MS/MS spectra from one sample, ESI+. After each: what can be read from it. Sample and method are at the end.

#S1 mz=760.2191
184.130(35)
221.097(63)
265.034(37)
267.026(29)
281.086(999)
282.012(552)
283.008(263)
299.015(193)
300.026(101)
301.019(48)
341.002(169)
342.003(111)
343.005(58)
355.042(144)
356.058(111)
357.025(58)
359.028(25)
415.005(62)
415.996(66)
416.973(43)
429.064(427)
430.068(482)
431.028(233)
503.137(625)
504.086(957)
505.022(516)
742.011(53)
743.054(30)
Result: Reads as siloxane background ion. A better scan would help confirm this. Confidence 0.93. Observed at 22.6 min.

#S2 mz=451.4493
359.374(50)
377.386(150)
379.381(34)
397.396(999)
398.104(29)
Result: Best ion formula, uncertain: C30H59O2+. This ion alone may not settle the call. Much of the strong signal is not assigned to this ion. Observed at 22.9 min.

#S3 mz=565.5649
281.296(272) C18H37N2+
282.280(999) C18H36NO+
283.283(176)
299.306(463) C18H39N2O+
300.310(83)
309.327(260) C20H41N2+
310.311(966) C20H40NO+
311.314(194)
327.337(474) C20H43N2O+
328.341(95)
565.569(38) precursor
Result: [M+H]+ of C36H72N2O2; probably N-[2-(hexadecanoylamino)ethyl]octadecanamide, CCCCCCCCCCCCCCCCCC(=O)NCCNC(=O)CCCCCCCCCCCCCCC or a near isomer. Confidence 0.73. Observed at 22.6 min.
Possible structures for C36H72N2O2 [M+H]+ (probability): N-[2-(hexadecanoylamino)ethyl]octadecanamide, CCCCCCCCCCCCCCCCCC(=O)NCCNC(=O)CCCCCCCCCCCCCCC: 73%; something else: 27%

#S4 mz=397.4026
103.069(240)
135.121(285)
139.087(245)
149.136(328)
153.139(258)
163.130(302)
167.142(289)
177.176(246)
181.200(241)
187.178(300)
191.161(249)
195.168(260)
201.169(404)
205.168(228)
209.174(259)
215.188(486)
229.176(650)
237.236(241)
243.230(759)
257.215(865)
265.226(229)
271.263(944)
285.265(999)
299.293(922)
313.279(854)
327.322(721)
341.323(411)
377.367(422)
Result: Best ion formula, uncertain: C26H53O2+. Much of the strong signal is not assigned to this ion. Observed at 22.9 min.

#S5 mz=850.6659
183.992(999) C7H5O4P+•
184.951(36)
564.420(32)
791.580(23)
792.603(43)
Result: Ion formula C50H93NO7P+; adduct and structure open. A better scan would help confirm this. Confidence 0.93. Observed at 22.7 min.

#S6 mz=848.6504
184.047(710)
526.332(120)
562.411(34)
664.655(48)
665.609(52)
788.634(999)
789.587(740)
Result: Best ion formula, uncertain: C50H91NO7P+. A better scan would help confirm this. Observed at 22.6 min.

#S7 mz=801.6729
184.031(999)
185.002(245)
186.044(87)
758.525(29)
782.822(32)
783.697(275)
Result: Likely the lipid SM 41:2;O2 (C46H91N2O6P, [M+H]+). What was isolated is the M+2 isotope of that ion. Confidence 0.80. Observed at 22.4 min.

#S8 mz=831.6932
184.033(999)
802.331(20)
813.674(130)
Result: Best ion formula, uncertain: C47H96N2O7P+. A better scan would help confirm this. Observed at 22.4 min.

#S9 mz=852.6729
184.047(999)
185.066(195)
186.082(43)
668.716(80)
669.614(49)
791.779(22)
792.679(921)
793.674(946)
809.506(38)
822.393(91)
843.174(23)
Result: Best ion formula, uncertain: C50H93NO7P+. What was isolated is the M+2 isotope of that ion. Observed at 22.8 min.

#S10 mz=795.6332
146.982(177) C2H5NaO4P+
572.577(32)
590.589(25)
612.569(999)
613.573(380)
736.562(337) C41H80NNaO6P+ (C3H9N lost)
737.566(137)
Result: Ion C44H89N2NaO6P+, likely [M+Na]+ of C44H89N2O6P; structure open. Class: Sphingolipids. Confidence 0.78. Observed at 22.5 min.

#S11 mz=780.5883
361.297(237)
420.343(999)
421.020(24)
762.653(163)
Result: Best ion formula, uncertain: C45H83NO7P+. A better scan would help confirm this. Observed at 22.9 min.

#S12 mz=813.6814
184.044(999)
184.972(66)
689.592(89) C39H82N2O5P+
690.567(42)
795.729(188)
796.671(126)
797.618(21)
Result: Likely the lipid SM 42:2;O2 (C47H93N2O6P, [M+H]+). A better scan would help confirm this. Confidence 0.81. Observed at 22.8 min.

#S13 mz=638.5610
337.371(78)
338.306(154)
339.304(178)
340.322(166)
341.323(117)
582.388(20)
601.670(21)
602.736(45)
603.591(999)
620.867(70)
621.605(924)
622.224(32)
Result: Best ion formula, uncertain: C39H74NO5+. What was isolated is the M+2 isotope of that ion. Observed at 22.3 min.

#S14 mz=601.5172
93.070(39) C7H9+
95.085(185) C7H11+
97.101(54) C7H13+
107.085(42) C8H11+
109.101(128) C8H13+
111.117(26) C8H15+
121.101(94) C9H13+
123.117(83) C9H15+
133.101(28) C10H13+
135.117(90) C10H15+
137.132(44) C10H17+
147.117(26) C11H15+
149.132(60) C11H17+
151.148(27) C11H19+
161.132(33) C12H17+
163.148(43) C12H19+
165.164(19) C12H21+
175.148(29) C13H19+
189.164(19) C14H21+
245.226(41) C18H29+
247.242(31) C18H31+
263.237(105) C18H31O+
265.252(62) C18H33O+
339.290(21) C21H39O3+
509.471(27) C36H61O+ (C3H8O3 lost)
527.482(97) C36H63O2+ (C3H6O2 lost)
545.493(152) C36H65O3+ (C3H4O lost)
601.519(999) precursor
Result: Best ion formula, uncertain: C39H69O4+. Confidence 0.85. Observed at 22.4 min.

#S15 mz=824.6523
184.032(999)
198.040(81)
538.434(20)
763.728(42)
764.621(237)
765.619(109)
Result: Ion C48H91NO7P+, likely [M+H]+ of C48H90NO7P; structure open. A better scan would help confirm this. Confidence 0.78. Observed at 22.8 min.

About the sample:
Sample origin: Homo sapiens
Preparation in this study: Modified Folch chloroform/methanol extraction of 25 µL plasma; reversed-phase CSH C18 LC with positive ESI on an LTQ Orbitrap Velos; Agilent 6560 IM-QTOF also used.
Extract: modified Folch chloroform/methanol
Material: plasma
Method: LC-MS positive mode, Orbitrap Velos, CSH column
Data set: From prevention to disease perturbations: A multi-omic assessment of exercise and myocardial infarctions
